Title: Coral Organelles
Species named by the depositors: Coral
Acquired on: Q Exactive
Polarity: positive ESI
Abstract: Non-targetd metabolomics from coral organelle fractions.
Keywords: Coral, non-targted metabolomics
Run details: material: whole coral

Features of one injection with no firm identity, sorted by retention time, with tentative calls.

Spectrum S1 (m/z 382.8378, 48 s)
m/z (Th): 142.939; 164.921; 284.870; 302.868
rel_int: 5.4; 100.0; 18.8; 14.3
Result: Likely inorganic or metal-containing ion. Estimated probability 0.80.

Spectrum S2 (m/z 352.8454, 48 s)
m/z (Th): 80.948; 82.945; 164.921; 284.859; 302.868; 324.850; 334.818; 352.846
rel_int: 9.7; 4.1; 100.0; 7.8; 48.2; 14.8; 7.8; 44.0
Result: Likely inorganic or metal-containing ion. Estimated probability 0.80.

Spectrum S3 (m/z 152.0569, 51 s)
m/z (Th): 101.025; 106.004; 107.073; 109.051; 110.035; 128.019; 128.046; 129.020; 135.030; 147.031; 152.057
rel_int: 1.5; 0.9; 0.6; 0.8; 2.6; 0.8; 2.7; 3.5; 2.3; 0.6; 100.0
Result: Mass differences fit NH3 to 135.030, HNCO to 109.051. The ion is C5H6N5O+.

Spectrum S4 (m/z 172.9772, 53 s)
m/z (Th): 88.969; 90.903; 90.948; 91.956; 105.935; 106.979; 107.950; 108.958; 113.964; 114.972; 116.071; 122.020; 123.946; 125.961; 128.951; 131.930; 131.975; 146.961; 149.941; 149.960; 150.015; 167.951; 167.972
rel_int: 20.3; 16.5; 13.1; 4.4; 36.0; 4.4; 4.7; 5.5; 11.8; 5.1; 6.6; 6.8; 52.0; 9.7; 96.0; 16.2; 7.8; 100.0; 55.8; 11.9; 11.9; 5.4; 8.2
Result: Likely inorganic or metal-containing ion. Estimated probability 0.80.

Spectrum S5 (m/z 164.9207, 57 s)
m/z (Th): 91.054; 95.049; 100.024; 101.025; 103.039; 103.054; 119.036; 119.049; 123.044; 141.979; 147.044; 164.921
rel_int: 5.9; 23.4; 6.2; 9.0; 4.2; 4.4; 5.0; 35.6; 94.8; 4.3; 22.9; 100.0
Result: Not annotated.

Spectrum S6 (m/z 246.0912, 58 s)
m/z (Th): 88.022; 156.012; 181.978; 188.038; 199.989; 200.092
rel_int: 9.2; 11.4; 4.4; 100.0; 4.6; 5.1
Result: Candidate ion formulas, none certain: C9H16N3O3S+, score 0.28.

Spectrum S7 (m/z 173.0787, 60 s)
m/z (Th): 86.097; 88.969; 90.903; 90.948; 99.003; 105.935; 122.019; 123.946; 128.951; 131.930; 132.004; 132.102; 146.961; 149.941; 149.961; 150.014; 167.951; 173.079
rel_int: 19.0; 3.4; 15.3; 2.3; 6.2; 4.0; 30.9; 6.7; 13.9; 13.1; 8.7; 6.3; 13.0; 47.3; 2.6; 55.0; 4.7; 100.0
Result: Unassigned.

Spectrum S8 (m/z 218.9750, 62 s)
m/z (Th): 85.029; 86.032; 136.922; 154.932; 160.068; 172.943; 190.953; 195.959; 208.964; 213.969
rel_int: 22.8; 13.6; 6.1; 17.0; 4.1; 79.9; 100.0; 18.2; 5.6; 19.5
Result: Likely inorganic or metal-containing ion. Estimated probability 0.80.

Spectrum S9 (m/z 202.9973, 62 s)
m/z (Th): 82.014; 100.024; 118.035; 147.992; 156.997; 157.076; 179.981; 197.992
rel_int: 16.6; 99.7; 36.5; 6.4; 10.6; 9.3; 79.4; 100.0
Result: Probably not a sample metabolite as such: magnesium adduct ion, MgC4H7N2O4S+. Estimated probability 0.50.

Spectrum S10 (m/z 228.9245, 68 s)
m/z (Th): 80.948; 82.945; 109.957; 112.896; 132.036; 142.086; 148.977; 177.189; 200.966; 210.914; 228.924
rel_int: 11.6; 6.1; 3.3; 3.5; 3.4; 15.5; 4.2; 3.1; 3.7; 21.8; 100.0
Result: Likely inorganic or metal-containing ion. Estimated probability 0.65.

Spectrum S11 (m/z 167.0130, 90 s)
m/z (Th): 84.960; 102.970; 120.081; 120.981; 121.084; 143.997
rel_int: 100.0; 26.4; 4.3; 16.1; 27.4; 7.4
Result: Likely inorganic or metal-containing ion. A better scan would help confirm this. Estimated probability 0.78.

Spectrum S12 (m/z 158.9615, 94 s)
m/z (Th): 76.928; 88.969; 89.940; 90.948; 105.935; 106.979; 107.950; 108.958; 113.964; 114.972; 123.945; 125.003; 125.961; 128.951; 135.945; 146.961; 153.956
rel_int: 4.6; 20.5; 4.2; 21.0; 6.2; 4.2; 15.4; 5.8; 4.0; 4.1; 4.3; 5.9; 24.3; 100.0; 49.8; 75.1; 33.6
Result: Likely inorganic or metal-containing ion. Estimated probability 0.80.

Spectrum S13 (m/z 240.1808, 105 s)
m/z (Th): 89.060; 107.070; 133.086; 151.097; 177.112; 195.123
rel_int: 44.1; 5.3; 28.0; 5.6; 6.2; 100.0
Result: Mass differences fit C2H7N to 195.123. Likely 3,6,9,12-Tetraoxatetradecan-1-ol, CCOCCOCCOCCOCCO (C10H22O5, [M+NH4]+). Class: Organooxygen compounds. Estimated probability 0.73.
Possible structures for C10H22O5 [M+NH4]+ (probability): 3,6,9,12-Tetraoxatetradecan-1-ol, CCOCCOCCOCCOCCO (0.73) | none of these (0.27)

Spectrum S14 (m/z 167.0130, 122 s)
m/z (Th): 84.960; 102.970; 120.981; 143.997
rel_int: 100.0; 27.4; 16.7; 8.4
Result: Likely inorganic or metal-containing ion. Estimated probability 0.80.

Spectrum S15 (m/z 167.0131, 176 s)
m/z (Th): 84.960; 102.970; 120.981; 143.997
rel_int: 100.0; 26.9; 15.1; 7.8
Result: Likely inorganic or metal-containing ion. Estimated probability 0.80.
